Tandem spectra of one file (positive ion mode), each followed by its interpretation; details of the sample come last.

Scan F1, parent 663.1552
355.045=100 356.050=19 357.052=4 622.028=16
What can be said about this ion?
Candidate ion formulas, none certain: C28H32NaO17+ (score 0.23, explains 81%). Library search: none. tR 3.2 min.

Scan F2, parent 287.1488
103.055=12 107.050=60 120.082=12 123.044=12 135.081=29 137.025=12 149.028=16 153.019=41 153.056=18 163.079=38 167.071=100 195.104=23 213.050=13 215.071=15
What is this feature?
Small ions: 167.071 C9H11O3+, 135.081 C9H11O+, 123.044 C7H7O2+. No confident formula. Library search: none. tR 3.3 min.

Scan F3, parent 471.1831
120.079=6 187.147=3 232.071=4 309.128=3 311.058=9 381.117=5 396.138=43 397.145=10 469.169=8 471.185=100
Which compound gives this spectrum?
Candidate ion formulas, none certain: C20H32NaO11+ (score 0.34, explains 84%). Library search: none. tR 3.3 min.

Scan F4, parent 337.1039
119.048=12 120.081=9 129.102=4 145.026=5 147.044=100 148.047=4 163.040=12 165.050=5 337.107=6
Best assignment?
Ion formula probably C18H18NaO5+. Another ion of the same compound would help confirm this. tR 3.4 min.

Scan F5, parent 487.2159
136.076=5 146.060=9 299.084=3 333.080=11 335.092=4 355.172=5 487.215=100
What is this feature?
Mass differences fit C5H8O4 to 355.172. Ion formula probably C21H36NaO11+. tR 3.5 min.

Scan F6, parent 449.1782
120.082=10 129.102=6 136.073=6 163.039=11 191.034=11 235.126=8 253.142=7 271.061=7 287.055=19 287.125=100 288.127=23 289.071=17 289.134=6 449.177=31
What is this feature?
Mass differences fit C6H10O5 to 287.125. Small ions: 129.102 C6H13N2O+. No confident formula. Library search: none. tR 3.9 min.

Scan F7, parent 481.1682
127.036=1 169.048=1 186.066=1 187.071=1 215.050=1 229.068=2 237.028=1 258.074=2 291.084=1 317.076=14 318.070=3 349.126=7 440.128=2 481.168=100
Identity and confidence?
Mass differences fit C5H8O4 to 349.126. C21H30NaO11+; most likely C21H30O11 as [M+Na]+. No structure assigned. Another ion of the same compound would help confirm this. tR 4.0 min.

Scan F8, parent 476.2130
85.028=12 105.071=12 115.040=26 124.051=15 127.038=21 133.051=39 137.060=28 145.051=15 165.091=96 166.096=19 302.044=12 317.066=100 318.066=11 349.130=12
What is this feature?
Composition C21H34NO11+; not identified further. tR 4.0 min.

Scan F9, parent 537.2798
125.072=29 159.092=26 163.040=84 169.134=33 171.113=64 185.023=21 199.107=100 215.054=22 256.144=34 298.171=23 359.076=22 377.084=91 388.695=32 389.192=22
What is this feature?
No confident formula. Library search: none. tR 4.0 min.

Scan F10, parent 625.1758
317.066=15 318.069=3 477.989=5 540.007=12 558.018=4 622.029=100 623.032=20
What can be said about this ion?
Composition C28H33O16+; not identified further. Much of the strong signal is not assigned to this ion. tR 4.0 min.

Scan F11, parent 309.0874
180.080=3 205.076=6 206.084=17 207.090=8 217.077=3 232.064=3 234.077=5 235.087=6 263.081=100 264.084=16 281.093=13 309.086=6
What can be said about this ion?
Mass differences fit CO to 281.093, CH2O2 to 263.081. Fragment formulas: 281.093 C16H13N2O3+, 263.081 C16H11N2O2+. [M+H]+ of C17H12N2O4, probably Flazin, O=C(O)c1cc2c([nH]c3ccccc32)c(-c2ccc(CO)o2)n1. tR 4.6 min.
Possible structures for C17H12N2O4 [M+H]+ (probability): 0.81 Flazin, O=C(O)c1cc2c([nH]c3ccccc32)c(-c2ccc(CO)o2)n1 | 0.19 something else

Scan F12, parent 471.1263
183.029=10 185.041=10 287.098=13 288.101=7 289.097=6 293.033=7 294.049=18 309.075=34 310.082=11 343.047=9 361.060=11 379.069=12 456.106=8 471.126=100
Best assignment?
Ion formula probably C22H24NaO10+. tR 4.7 min.
Possible structures for C22H24O10 [M+Na]+ (probability): 0.10 COc1cc(OC2OC(CO)C(O)C(O)C2O)c2c(O)c3c(cc2c1)CC(C)=COC3=O | 0.03 COc1ccc2c(c1O)OC1c3ccc(OC4OC(CO)C(O)C(O)C4O)cc3OCC21 | 0.87 something else

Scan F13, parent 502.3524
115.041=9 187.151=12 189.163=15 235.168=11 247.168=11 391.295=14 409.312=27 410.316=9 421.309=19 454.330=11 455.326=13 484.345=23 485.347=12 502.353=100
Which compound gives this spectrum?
Ion formula probably C30H48NO5+. tR 5.1 min.

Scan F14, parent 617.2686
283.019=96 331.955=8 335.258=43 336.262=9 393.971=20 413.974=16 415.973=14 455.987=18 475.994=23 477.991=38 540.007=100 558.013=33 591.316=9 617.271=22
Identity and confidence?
Peaks explained: 335.258 C21H35O3+, 283.019 C6H13NaO9P+. Composition C27H47NaO12P+; not identified further. Much of the strong signal is not assigned to this ion. tR 6.2 min.

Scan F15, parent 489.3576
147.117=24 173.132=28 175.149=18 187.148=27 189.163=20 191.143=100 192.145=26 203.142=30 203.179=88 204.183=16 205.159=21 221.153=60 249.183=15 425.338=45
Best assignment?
Tentatively bayogenin, CC1(C)CCC2(C(=O)O)CCC3(C)C(=CCC4C5(C)CC(O)C(O)C(C)(CO)C5CCC43C)C2C1 or a related isomer (C30H48O5, [M+H]+). tR 6.3 min.
Possible structures for C30H48O5 [M+H]+ (probability): 0.33 bayogenin, CC1(C)CCC2(C(=O)O)CCC3(C)C(=CCC4C5(C)CC(O)C(O)C(C)(CO)C5CCC43C)C2C1 | 0.21 Asiatic Acid, CC1CCC2(C(=O)O)CCC3(C)C(=CCC4C5(C)CC(O)C(O)C(C)(CO)C5CCC43C)C2C1C | 0.03 CC1CCC2(C(=O)O)CCC3(C)C(=CCC4C5(CO)CC(O)C(O)C(C)(C)C5CCC43C)C2C1C | 0.43 something else

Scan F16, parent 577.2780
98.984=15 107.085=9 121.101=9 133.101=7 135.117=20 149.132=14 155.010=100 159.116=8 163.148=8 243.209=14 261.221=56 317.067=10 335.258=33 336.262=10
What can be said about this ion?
Ion formula probably C27H46O11P+. tR 6.3 min.

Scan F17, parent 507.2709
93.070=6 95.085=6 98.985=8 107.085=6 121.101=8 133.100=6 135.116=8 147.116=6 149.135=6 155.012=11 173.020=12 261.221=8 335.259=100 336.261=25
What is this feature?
Fragment formulas: 335.259 C21H35O3+, 173.020 C3H10O6P+, 135.116 C10H15+. Probably LPG 18:3, C24H43O9P, as [M+H]+. tR 6.6 min.

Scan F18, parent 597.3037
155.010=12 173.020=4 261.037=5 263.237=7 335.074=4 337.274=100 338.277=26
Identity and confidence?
Fragments: 337.274 C21H37O3+, 155.010 C3H8O5P+. Tentatively the lipid LPI 18:2 (C27H49O12P, [M+H]+). tR 6.6 min.

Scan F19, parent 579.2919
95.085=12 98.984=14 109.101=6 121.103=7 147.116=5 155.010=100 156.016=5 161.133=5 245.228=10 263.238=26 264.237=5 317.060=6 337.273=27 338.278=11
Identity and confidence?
Ion formula probably C27H48O11P+. tR 6.6 min.

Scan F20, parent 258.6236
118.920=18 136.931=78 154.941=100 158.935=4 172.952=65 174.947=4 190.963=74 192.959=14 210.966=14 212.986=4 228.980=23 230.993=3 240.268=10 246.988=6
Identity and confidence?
Likely inorganic or metal-containing ion. tR 6.8 min.

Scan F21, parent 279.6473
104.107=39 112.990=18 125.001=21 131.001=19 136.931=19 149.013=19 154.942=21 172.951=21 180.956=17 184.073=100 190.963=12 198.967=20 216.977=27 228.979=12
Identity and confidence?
No confident formula. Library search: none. tR 6.8 min.

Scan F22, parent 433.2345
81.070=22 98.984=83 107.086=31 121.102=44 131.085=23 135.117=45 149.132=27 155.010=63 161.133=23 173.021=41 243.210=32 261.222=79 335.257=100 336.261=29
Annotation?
Mass differences fit H3PO4 to 335.257. Fragment formulas: 335.257 C21H35O3+, 261.222 C18H29O+, 155.010 C3H8O5P+, 98.984 H4O4P+. C21H38O7P+; most likely C21H37O7P as [M+H]+. No structure assigned. tR 6.9 min.

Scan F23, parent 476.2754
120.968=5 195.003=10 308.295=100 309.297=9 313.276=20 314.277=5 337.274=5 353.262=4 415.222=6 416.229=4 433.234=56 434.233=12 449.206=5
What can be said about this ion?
Probably LPE 16:0, C21H44NO7P, as [M+Na]+. tR 7.0 min.

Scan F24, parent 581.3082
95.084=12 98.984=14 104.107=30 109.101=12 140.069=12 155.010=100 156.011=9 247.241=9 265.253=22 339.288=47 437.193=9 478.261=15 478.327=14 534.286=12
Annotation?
Tentatively the lipid LPI 18:1 (C27H51O12P, [M+H-H2O]+). tR 7.0 min.

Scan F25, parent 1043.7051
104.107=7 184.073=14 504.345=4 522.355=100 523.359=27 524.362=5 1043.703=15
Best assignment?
Fragment formulas: 184.073 C5H15NO4P+, 104.107 C5H14NO+. Composition C52H105N2O14P2+; not identified further. Much of the strong signal is not assigned to this ion. tR 7.2 min.

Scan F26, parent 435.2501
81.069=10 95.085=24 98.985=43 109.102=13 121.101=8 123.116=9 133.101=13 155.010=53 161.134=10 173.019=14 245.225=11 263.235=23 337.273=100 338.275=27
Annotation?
Mass differences fit H3PO4 to 337.273. Assigned ions: 337.273 C21H37O3+, 155.010 C3H8O5P+, 98.985 H4O4P+. Tentatively the lipid LPA 18:2 (C21H39O7P, [M+H]+). tR 7.2 min.

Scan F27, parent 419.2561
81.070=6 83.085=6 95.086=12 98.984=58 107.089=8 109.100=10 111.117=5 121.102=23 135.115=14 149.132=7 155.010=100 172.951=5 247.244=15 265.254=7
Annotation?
Tentatively the lipid LPA 18:1 (C21H41O7P, [M+H-H2O]+). Another ion of the same compound would help confirm this. tR 7.7 min.

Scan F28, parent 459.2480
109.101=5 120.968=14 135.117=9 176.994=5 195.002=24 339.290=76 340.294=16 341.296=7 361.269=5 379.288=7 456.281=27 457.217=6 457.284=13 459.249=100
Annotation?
Composition C21H41NaO7P+; not identified further. tR 7.7 min.

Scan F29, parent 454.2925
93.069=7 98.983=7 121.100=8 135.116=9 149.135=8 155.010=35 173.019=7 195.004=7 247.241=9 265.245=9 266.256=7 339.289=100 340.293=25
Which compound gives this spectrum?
Composition C21H45NO7P+; not identified further. Another ion of the same compound would help confirm this. tR 7.7 min.

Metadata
Source given for the study: food metagenome
Acquired on: maXis
Study design: Global FoodOmics survey of metabolites in many fruits and vegetables, extracted with ethanol. Each run is a different food item, with no experimental treatment groups, plus blanks and a standard mix.
Preparation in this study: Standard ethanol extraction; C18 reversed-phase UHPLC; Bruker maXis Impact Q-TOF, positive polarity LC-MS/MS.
Treatment: cooked
Method: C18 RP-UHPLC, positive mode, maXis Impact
Material: cherry
Extract: ethanol
Data set: GFOP - Food - Plate12 fruit vegetable
Tags: Global FoodOmics, food, fruit, vegetable, GFOP, metabolome
